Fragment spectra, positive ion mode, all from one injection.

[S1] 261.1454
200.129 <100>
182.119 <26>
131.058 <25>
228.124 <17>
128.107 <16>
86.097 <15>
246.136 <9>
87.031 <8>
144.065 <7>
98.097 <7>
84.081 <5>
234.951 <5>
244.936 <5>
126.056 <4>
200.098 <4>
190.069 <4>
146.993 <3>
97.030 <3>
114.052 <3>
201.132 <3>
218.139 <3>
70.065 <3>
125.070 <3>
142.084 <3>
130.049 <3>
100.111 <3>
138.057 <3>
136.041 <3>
Tentative composition C11H21N2O5+. Estimated probability 0.86. RT = 0.8 min.
Peak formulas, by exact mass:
- m/z 84.081 C5H10N+
- m/z 86.097 C5H12N+
- m/z 98.097 C6H12N+
- m/z 126.056 C6H8NO2+
- m/z 128.107 C7H14NO+
- m/z 144.065 C6H10NO3+
- m/z 182.119 C10H16NO2+ (CH5NO3 lost)
- m/z 200.129 C10H18NO3+ (CH3NO2 lost)

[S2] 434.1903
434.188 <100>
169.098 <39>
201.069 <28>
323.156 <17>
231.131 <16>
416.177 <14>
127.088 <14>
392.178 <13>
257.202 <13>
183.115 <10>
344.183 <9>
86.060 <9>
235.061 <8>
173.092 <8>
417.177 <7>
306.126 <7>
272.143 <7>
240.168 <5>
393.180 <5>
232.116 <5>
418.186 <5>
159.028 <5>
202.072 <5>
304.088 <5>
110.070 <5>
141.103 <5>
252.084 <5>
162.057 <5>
Likely formula C17H31N5O4S2 ([M+H]+, ion C17H32N5O4S2+). A better scan would help confirm this. Estimated probability 0.78. RT = 1.0 min.
Peak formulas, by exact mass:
- m/z 86.060 C4H8NO+
- m/z 110.070 C5H8N3+
- m/z 127.088 C6H11N2O+
- m/z 141.103 C7H13N2O+
- m/z 159.028 C4H5N3O4+•
- m/z 169.098 C8H13N2O2+
- m/z 173.092 C7H13N2O3+
- m/z 201.069 C8H13N2O2S+
- m/z 232.116 C14H18NS+
- m/z 240.168 C7H22N5O4+
- m/z 272.143 C12H22N3O2S+
- m/z 306.126 C15H20N3O2S+
- m/z 344.183 C16H30N3OS2+ (CH2N2O3 lost)
- m/z 392.178 C15H30N5O3S2+ (C2H2O lost)
- m/z 434.188 C17H32N5O4S2+ precursor

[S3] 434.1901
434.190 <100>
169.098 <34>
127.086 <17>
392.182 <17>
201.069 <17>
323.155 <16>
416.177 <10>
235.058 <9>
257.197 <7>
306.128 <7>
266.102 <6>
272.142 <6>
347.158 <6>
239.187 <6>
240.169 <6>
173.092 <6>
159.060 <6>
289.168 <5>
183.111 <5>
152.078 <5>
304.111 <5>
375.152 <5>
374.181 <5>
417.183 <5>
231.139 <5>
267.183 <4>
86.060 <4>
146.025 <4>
Likely formula C17H31N5O4S2 ([M+H]+, ion C17H32N5O4S2+). A better scan would help confirm this. Estimated probability 0.77. RT = 1.1 min.
Peak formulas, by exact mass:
- m/z 86.060 C4H8NO+
- m/z 127.086 C6H11N2O+
- m/z 169.098 C8H13N2O2+
- m/z 173.092 C7H13N2O3+
- m/z 239.187 C12H23N4O+
- m/z 257.197 C12H25N4O2+
- m/z 267.183 C13H23N4O2+
- m/z 272.142 C12H22N3O2S+
- m/z 306.128 C15H20N3O2S+
- m/z 323.155 C15H23N4O2S+
- m/z 347.158 C14H27N4O2S2+ (C3H5NO2 lost)
- m/z 374.181 C16H30N4O2S2+•
- m/z 375.152 C15H27N4O3S2+ (C2H5NO lost)
- m/z 434.190 C17H32N5O4S2+ precursor

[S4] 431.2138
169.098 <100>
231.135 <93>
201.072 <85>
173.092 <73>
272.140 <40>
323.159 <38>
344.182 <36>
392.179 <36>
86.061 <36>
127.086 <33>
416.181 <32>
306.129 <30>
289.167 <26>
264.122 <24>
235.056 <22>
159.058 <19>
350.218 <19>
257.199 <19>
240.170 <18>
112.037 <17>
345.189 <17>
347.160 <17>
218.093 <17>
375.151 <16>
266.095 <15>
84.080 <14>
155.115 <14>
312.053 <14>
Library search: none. Formula: undetermined. Losses from the precursor: C4H8 to 375.151. Small ions: 173.092 C7H13N2O3+, 169.098 C8H13N2O2+, 84.080 C5H10N+. RT = 1.2 min

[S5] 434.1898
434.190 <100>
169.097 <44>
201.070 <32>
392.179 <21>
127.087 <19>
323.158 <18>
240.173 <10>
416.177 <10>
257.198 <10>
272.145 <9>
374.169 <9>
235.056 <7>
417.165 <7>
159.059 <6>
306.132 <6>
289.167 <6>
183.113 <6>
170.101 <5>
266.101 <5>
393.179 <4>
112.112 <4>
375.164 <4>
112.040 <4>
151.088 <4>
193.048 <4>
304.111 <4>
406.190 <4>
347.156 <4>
Likely formula C17H31N5O4S2 ([M+H]+, ion C17H32N5O4S2+). Likely class: Carboxylic acids and derivatives. Estimated probability 0.84. RT = 1.4 min.
Peak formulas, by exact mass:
- m/z 112.040 C5H6NO2+
- m/z 112.112 C7H14N+
- m/z 127.087 C6H11N2O+
- m/z 159.059 C6H11N2OS+
- m/z 169.097 C8H13N2O2+
- m/z 183.113 C9H15N2O2+
- m/z 257.198 C12H25N4O2+
- m/z 289.167 C15H21N4O2+
- m/z 306.132 C12H24N3O2S2+
- m/z 323.158 C12H27N4O2S2+
- m/z 347.156 C14H27N4O2S2+ (C3H5NO2 lost)
- m/z 392.179 C15H30N5O3S2+ (C2H2O lost)
- m/z 416.177 C17H30N5O3S2+ (H2O lost)
- m/z 434.190 C17H32N5O4S2+ precursor

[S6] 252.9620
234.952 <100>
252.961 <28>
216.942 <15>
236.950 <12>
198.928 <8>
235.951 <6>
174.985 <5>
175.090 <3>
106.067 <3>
Likely inorganic or metal-containing ion. Estimated probability 0.80. RT = 1.6 min

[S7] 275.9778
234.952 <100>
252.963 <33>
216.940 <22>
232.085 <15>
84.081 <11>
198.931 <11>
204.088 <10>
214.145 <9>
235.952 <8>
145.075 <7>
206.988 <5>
Likely inorganic or metal-containing ion. Estimated probability 0.80. RT = 1.7 min

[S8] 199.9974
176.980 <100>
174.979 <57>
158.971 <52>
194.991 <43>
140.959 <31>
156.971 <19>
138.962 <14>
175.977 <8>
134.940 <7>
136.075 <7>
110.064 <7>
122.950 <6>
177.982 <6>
Likely inorganic or metal-containing ion. Estimated probability 0.80. RT = 1.7 min

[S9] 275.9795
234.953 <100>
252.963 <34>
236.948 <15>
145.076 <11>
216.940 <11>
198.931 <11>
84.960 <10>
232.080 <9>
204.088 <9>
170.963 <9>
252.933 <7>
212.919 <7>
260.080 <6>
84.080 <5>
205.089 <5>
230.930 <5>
Likely inorganic or metal-containing ion. Estimated probability 0.80. RT = 1.8 min

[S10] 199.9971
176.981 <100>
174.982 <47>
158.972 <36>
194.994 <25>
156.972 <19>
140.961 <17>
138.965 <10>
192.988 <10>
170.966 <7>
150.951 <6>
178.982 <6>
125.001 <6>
Likely inorganic or metal-containing ion. Estimated probability 0.80. RT = 1.8 min

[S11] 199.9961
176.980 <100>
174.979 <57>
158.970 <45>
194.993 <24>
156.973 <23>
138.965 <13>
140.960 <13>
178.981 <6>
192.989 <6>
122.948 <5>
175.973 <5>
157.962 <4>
Likely inorganic or metal-containing ion. Estimated probability 0.80. RT = 1.9 min

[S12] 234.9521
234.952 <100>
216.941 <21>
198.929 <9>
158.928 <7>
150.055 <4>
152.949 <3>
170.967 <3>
Likely inorganic or metal-containing ion. Estimated probability 0.80. RT = 2.0 min

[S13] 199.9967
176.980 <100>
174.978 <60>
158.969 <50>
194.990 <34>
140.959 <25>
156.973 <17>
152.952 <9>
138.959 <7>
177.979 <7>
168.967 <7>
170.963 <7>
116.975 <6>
Likely inorganic or metal-containing ion. Estimated probability 0.80. RT = 2.0 min

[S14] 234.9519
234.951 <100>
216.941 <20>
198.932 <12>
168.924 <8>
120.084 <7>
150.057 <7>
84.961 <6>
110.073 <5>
Likely inorganic or metal-containing ion. Estimated probability 0.80. RT = 2.1 min

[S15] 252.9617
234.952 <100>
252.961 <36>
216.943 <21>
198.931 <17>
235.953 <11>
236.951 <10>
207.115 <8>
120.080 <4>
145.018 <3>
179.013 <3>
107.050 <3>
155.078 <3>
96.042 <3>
Likely inorganic or metal-containing ion. Estimated probability 0.80. RT = 2.2 min

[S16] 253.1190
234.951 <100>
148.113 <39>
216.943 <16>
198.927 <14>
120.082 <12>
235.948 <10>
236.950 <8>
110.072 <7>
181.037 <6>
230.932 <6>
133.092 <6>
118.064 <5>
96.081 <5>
Composition C12H17N2O4+; not identified further. A better scan would help confirm this. Much of the strong signal is not assigned to this ion. RT = 2.4 min

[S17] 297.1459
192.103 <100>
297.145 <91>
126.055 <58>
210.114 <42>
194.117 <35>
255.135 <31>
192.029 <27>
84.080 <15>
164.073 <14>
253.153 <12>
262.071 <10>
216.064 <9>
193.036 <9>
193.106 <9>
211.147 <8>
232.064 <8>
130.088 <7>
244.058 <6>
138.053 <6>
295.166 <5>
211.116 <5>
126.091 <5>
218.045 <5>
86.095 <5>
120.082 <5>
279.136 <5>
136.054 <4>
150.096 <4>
Tentative composition C14H21N2O5+. A better scan would help confirm this. RT = 2.5 min

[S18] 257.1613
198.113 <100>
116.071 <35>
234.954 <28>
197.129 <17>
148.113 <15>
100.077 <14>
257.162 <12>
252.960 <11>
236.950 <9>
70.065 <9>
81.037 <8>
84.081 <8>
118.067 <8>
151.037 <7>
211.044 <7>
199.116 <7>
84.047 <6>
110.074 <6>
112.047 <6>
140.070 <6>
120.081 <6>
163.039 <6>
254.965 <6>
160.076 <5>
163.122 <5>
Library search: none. Ranked ion formulas (unconfirmed): C11H21N4O3+, score 0.13. Small ions: 148.113 C10H14N+, 120.081 C8H10N+, 116.071 C5H10NO2+, 84.081 C5H10N+, 70.065 C4H8N+. RT = 2.5 min

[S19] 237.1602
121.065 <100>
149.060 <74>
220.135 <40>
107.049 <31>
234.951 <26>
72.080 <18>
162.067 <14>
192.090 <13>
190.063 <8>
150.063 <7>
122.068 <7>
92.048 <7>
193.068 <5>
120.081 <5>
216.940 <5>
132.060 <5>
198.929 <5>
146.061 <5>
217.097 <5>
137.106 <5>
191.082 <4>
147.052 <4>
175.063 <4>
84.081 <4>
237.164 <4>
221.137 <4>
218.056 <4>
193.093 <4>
Tentatively N-(4-aminobutyl)-3-(4-hydroxyphenyl)propanimidic acid, NCCCCNC(=O)CCc1ccc(O)cc1 (C13H20N2O2, [M+H]+). A better scan would help confirm this. Estimated probability 0.69. RT = 2.6 min.
Ranked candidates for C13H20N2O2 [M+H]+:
- N-(4-aminobutyl)-3-(4-hydroxyphenyl)propanimidic acid, NCCCCNC(=O)CCc1ccc(O)cc1 0.69
- other 0.31
Peak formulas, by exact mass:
- m/z 72.080 C4H10N+
- m/z 107.049 C7H7O+
- m/z 120.081 C8H10N+
- m/z 121.065 C8H9O+
- m/z 149.060 C9H9O2+ (C4H12N2 lost)
- m/z 162.067 C10H10O2+•

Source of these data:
Sample origin: Mus musculus
Instrument: maXis
Preparation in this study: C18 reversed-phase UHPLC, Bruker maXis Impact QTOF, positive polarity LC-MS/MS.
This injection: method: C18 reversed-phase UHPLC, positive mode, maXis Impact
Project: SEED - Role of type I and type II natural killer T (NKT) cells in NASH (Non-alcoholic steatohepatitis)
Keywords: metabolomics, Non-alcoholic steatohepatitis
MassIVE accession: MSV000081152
